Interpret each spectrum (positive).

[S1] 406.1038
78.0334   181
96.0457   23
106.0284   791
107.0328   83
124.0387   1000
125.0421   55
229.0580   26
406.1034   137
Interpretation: Ranked ion formulas (unconfirmed): C16H19F3N3O4S+ (score 0.69, explains 94%); C21H16N3O6+ (score 0.27, explains 82%). The first would be C16H18F3N3O4S as [M+H]+. If C16H19F3N3O4S+: peaks explained: 124.0387 C6H6NO2+, 106.0284 C6H4NO+, 78.0334 C5H4N+. Eluted at 3.1 min.

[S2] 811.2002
78.0344   232 C5H4N+ (piece *c1cccnc1)
89.0615   36
106.0286   830 C6H4NO+ (piece *C(=O)c1cccnc1)
107.0300   118
124.0404   171
125.0428   42
185.0705   43 C11H9N2O+
229.0589   46
296.1557   27
460.1203   36
478.1278   36
565.1465   52
571.3263   38
688.1680   110
689.1771   43
807.4710   28
808.4024   29
811.2013   1000 C42H31N6O12+ (precursor)
Interpretation: [M+H]+ of C42H30N6O12, probably inositol hexanicotinate, O=C(OC1C(OC(=O)c2cccnc2)C(OC(=O)c2cccnc2)C(OC(=O)c2cccnc2)C(OC(=O)c2cccnc2)C1OC(=O)c1cccnc1)c1cccnc1. Eluted at 3.1 min.
Structure candidates for C42H30N6O12 [M+H]+, most likely first: 77% inositol hexanicotinate, O=C(OC1C(OC(=O)c2cccnc2)C(OC(=O)c2cccnc2)C(OC(=O)c2cccnc2)C(OC(=O)c2cccnc2)C1OC(=O)c1cccnc1)c1cccnc1 | 23% not listed

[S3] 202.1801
143.0857   7
149.1389   8
156.1743   35 C10H22N+ (CH2O2 lost)
159.0884   8
160.9784   6
174.1848   293 C10H24NO+ (CO lost)
175.1890   11
184.1707   123
185.1737   15
202.1800   1000 C11H24NO2+ (precursor)
Interpretation: Ion C11H24NO2+, likely [M+H]+ of C11H23NO2; structure open. A better scan would help confirm this. Eluted at 3.1 min.

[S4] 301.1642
79.0536   367 C6H7+
80.0596   38
93.0691   390 C7H9+
95.0473   57
95.0849   70 C7H11+
105.0450   48
105.0682   140
109.1002   63 C8H13+ (C7H12O6 lost)
121.1009   1000 C9H13+ (C6H12O6 lost)
122.1040   90
123.0792   40
133.1018   48 C10H13+ (C5H12O6 lost)
139.0781   52
139.1126   89
161.1337   116
162.1402   46
240.1695   47
299.1849   65
Interpretation: Ion C15H25O6+, likely [M+H]+ of C15H24O6; structure open. Eluted at 3.1 min.

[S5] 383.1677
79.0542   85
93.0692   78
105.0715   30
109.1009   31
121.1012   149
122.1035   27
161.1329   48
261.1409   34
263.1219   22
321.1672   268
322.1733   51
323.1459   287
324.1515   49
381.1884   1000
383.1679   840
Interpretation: Ion C17H28NaO8+, likely [M+Na]+ of C17H28O8; structure open. Eluted at 3.1 min.

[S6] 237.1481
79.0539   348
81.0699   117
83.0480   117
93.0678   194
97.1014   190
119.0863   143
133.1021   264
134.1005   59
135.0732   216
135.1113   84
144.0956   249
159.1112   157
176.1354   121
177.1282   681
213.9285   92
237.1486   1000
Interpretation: Composition C14H21O3+; not identified further. Eluted at 3.1 min.

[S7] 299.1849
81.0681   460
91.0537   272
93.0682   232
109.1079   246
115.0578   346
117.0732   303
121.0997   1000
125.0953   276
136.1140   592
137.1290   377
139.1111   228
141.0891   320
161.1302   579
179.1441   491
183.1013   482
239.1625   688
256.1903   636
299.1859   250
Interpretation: Tentative composition C16H27O5+. A better scan would help confirm this. Much of the strong signal is not assigned to this ion. Eluted at 3.2 min.

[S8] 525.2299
91.0538   28 C7H7+
119.0864   55
131.0846   41 C10H11+
133.0839   37
133.1003   29 C10H13+
143.0838   28
145.1010   186 C11H13+
157.0995   29
159.1143   30
185.1310   41 C14H17+
203.1459   43
285.1408   28
345.1660   34 C18H26NaO5+ (C6H12O6 lost)
405.1852   52 C20H30NaO7+ (C4H8O4 lost)
465.2124   107 C24H33O9+ (H5NaO2 lost)
466.2189   34
467.2231   35 C22H36NaO9+ (C2H2O2 lost)
525.2300   1000 C24H38NaO11+ (precursor)
Interpretation: Ion C24H38NaO11+, likely [M+Na]+ of C24H38O11; structure open. Eluted at 3.2 min.

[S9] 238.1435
89.0597   19
105.0406   22
109.0661   21
112.0221   29
133.0862   24
136.1124   104 C9H14N+ (C4H6O3 lost)
148.0757   120 C9H10NO+ (C4H10O2 lost)
162.0945   53
177.9338   20
178.1219   807 C11H16NO+ (C2H4O2 lost)
179.1320   42
226.1133   19
238.1434   1000 C13H20NO3+ (precursor)
Interpretation: Ion C13H20NO3+, likely [M+H]+ of C13H19NO3; structure open. Eluted at 3.2 min.

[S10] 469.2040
91.0542   41 C7H7+
93.0694   21 C7H9+
105.0694   43 C8H9+
119.0860   51 C9H11+
131.0847   13
145.1016   27 C11H13+
147.1161   182 C11H15+
148.1200   29
207.1340   15
289.1407   14
347.1864   19 C20H27O5+ (CH7NaO5 lost)
349.1587   22
407.2045   120 C20H32NaO7+ (CH2O3 lost)
408.2045   14
409.1841   201
410.1830   22
467.2246   465
469.2052   1000 C21H34NaO10+ (precursor)
Interpretation: Ion C21H34NaO10+, likely [M+Na]+ of C21H34O10; structure open. Another ion of the same compound would help confirm this. Eluted at 3.2 min.

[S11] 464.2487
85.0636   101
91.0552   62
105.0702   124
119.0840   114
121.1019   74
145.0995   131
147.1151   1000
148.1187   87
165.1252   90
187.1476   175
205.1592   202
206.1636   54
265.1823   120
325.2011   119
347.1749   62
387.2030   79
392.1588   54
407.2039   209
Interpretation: Tentative composition C21H38NO10+. A better scan would help confirm this. Much of the strong signal is not assigned to this ion. Eluted at 3.2 min.

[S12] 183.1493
84.0788   29
97.9669   91
113.9638   65
131.9750   86
143.9573   81
154.0878   65
156.1379   1000 C9H18NO+ (HCN lost)
157.1425   109
177.9583   55
Interpretation: Ion C10H19N2O+, likely [M+H]+ of C10H18N2O; structure open. A better scan would help confirm this. Eluted at 3.3 min.

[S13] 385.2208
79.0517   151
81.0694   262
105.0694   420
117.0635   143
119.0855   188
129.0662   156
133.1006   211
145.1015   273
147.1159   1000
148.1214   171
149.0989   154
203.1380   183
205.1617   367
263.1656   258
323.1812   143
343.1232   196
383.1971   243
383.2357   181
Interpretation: Tentative composition C20H33O7+. Eluted at 3.3 min.

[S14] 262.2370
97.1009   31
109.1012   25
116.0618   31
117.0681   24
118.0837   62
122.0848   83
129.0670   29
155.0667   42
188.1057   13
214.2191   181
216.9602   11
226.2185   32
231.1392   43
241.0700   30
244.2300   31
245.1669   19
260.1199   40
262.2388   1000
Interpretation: Tentative composition C14H32NO3+. A better scan would help confirm this. Eluted at 3.3 min.

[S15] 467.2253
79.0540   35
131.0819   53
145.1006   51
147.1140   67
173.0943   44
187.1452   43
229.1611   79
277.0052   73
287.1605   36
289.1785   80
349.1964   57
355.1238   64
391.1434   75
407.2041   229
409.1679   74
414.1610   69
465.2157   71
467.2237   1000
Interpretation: Tentative composition C22H36NaO9+. A better scan would help confirm this. Eluted at 3.3 min.

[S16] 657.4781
83.0854   125 C6H11+
91.0555   153
105.0695   85 C8H9+
117.0910   1000 C6H13O2+
119.0845   80 C9H11+
129.0686   67 C10H9+
133.0827   80
159.1426   74
172.1667   73
175.0673   73
175.1355   399
233.1752   204 C12H25O4+
281.1600   93 C12H25O7+
321.1455   66
377.1443   107
379.1430   78
654.2958   70
655.2985   163
Interpretation: [M+H]+ of C33H68O12, probably PPG (11), CC(O)COC(C)COC(C)COC(C)COC(C)COC(C)COC(C)COC(C)COC(C)COC(C)COC(C)CO. Eluted at 3.3 min.
Structure candidates for C33H68O12 [M+H]+, most likely first: 83% PPG (11), CC(O)COC(C)COC(C)COC(C)COC(C)COC(C)COC(C)COC(C)COC(C)COC(C)COC(C)CO | 17% not listed

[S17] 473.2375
81.0695   77 C6H9+
91.0542   75 C7H7+
93.0696   64 C7H9+
105.0703   70 C8H9+
107.0855   45 C8H11+
109.0658   61
117.0679   178
131.0844   248 C10H11+
132.0900   49
145.1014   141 C11H13+
147.1095   44
157.1018   67 C12H13+
173.1316   1000 C13H17+
174.1374   99
213.1700   72
214.1659   44
231.1715   78
291.1926   48
Interpretation: Ion C23H37O10+, likely [M+H]+ of C23H36O10; structure open. Eluted at 3.3 min.
Structure candidates for C23H36O10 [M+H]+, most likely first: 11% C=CCC(CC(CC(CC(CC(C)OC(C)=O)OC(C)=O)OC(C)=O)OC(C)=O)OC(C)=O | 89% not listed

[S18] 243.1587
79.0511   27
81.0695   1000 C6H9+ (C7H14O4 lost)
82.0749   73
83.0495   31
83.0831   38
95.0900   98
123.1162   975 C9H15+ (C4H8O4 lost)
124.1190   121
140.1147   34
141.0915   115 C8H13O2+ (C5H10O2 lost)
141.1239   91
155.0725   44
159.1028   38
163.1499   48
164.1516   37
166.0918   32
183.1338   70
183.1680   42
Interpretation: Ion C13H23O4+, likely [M+H]+ of C13H22O4; structure open. A better scan would help confirm this. Eluted at 3.4 min.

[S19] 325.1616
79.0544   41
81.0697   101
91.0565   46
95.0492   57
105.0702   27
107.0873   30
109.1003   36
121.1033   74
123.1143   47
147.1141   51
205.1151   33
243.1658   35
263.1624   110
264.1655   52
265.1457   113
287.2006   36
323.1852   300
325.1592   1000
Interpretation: Tentative composition C15H26NaO6+. A better scan would help confirm this. Eluted at 3.4 min.

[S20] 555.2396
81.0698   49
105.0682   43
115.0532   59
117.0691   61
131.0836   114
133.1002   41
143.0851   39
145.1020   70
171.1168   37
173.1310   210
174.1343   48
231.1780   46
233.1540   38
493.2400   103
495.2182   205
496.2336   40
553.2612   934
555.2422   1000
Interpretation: Losses from the precursor: C2H4O2 to 495.2182. By mass alone: 117.0691 C9H9+, 115.0532 C9H7+, 81.0698 C6H9+. Eluted at 3.4 min.

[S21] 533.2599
79.0539   71 C6H7+
91.0524   91
115.0544   61 C9H7+
117.0686   121 C9H9+
119.0849   88 C9H11+
129.0695   83 C10H9+
131.0858   174 C10H11+
145.1009   72 C11H13+
147.1192   54
157.1007   48 C12H13+
171.1172   64 C13H15+
173.1325   1000 C13H17+
174.1354   208
213.1588   64
231.1738   382 C16H23O+
233.1540   313 C15H21O2+
234.1531   49
291.1924   108
Interpretation: Tentative composition C25H41O12+. Eluted at 3.4 min.

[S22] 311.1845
116.0614   86
117.0890   68
123.0763   58
153.0539   109 C8H9O3+ (C9H18O2 lost)
175.1521   68
181.1212   64 C11H17O2+ (C6H10O3 lost)
191.1058   71 C12H15O2+ (C5H12O3 lost)
209.1178   1000 C12H17O3+ (C5H10O2 lost)
211.1314   65 C12H19O3+ (C5H8O2 lost)
237.1092   436
238.1133   58
255.1205   262 C13H19O5+ (C4H8 lost)
265.1758   73
293.1774   83
309.1313   432
309.1696   153
309.2043   67
311.1823   239 C17H27O5+ (precursor)
Interpretation: Tentative composition C17H27O5+. Eluted at 3.4 min.

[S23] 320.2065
81.0703   251 C6H9+
83.0870   30
95.0852   43 C7H11+
107.0836   49
123.1164   1000 C9H15+ (C6H15NO6 lost)
124.1206   77
155.0646   30
163.1139   28
163.1454   37
164.1536   55
179.1409   160
181.1567   80
183.1374   183 C11H19O2+ (C4H11NO4 lost)
197.0378   30
241.1817   96
243.1561   234
244.1634   124
261.1417   103
Interpretation: Tentative composition C15H30NO6+. A better scan would help confirm this. Eluted at 3.4 min.

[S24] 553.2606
89.0593   74 C4H9O2+
91.0553   78
119.0845   55 C9H11+
124.0777   45
131.0856   116 C10H11+
133.0894   76
147.1185   65
173.1331   238 C13H17+
174.1357   49
177.1142   40
231.1715   39 C14H24NaO+
313.1761   60 C18H26NaO3+
373.2023   93
433.2176   68 C22H34NaO7+ (C4H8O4 lost)
493.2412   147
495.2233   88
551.2490   115
553.2615   1000 C26H42NaO11+ (precursor)
Interpretation: Tentative composition C26H42NaO11+. Eluted at 3.4 min.

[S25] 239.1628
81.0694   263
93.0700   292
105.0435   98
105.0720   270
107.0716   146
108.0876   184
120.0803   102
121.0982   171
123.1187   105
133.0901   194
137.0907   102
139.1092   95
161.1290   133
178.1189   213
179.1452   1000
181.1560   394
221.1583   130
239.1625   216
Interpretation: By mass alone: 93.0700 C7H9+, 81.0694 C6H9+. Eluted at 3.4 min.

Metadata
Sample origin: Homo sapiens
Instrument: maXis
Study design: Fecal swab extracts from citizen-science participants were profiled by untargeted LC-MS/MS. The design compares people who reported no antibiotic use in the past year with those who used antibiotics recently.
Run details: extract: 90% ethanol; material: feces (swab extract); method: RP C18 LC-MS/MS positive, maXis qTOF
Title: AMG 500 antibiotics 09222016
Accession: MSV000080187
